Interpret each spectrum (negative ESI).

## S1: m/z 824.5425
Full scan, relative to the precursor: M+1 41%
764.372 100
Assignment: Best ion formula, uncertain: C45H79NO10P-. A better scan would help confirm this. Some main peaks are unassigned, so the spectrum may be mixed. It comes off at 77.7 min. Collision energy 35.

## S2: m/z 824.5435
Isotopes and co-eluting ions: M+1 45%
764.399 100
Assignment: Best ion formula, uncertain: C45H79NO10P-. A better scan would help confirm this. Some main peaks are unassigned, so the spectrum may be mixed. It comes off at 78.2 min. Collision energy 35.

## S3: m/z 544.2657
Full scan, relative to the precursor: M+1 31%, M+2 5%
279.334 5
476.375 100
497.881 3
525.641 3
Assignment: Best ion formula, uncertain: C24H44NNaO9P-. This ion alone may not settle the call. Some main peaks are unassigned, so the spectrum may be mixed. It comes off at 78.5 min. Collision energy 35.

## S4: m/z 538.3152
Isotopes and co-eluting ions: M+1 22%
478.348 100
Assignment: Best ion formula, uncertain: C25H49NO9P-. A better scan would help confirm this. Some main peaks are unassigned, so the spectrum may be mixed. It comes off at 78.6 min. Collision energy 35.

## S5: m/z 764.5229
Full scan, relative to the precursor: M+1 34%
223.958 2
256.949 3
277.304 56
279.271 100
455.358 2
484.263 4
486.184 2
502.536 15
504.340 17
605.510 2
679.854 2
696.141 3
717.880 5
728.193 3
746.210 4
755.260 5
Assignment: Best ion formula, uncertain: C43H75NO8P-. A better scan would help confirm this. It comes off at 78.6 min. Collision energy 35.

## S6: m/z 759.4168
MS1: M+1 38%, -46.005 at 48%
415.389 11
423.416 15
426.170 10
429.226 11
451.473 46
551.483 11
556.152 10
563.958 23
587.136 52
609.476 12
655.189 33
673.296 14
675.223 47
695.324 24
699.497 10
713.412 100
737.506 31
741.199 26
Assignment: Best ion formula, uncertain: C38H63O15-. Some main peaks are unassigned, so the spectrum may be mixed. It comes off at 78.6 min. Collision energy 35.

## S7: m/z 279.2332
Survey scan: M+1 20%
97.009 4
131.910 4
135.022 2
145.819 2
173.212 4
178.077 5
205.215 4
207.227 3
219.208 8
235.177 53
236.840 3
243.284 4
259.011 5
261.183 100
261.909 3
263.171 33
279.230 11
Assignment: Best ion formula, uncertain: C18H31O2-. A better scan would help confirm this. Some main peaks are unassigned, so the spectrum may be mixed. It comes off at 78.8 min. Collision energy 35.

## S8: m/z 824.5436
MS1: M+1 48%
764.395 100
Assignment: Best ion formula, uncertain: C45H79NO10P-. A better scan would help confirm this. Some main peaks are unassigned, so the spectrum may be mixed. It comes off at 78.8 min. Collision energy 35.

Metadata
Listed for the study as a whole: Petroselinum crispum, blank sample
MS platform: LTQ-FT (Thermo Fisher Scientific)
Sample metadata: tissue: shoot; organism: Petroselinum crispum; treatment: greenhouse grown, 34S labeled; cultivar: Paramount
Study: LC-MS analysis of parsley
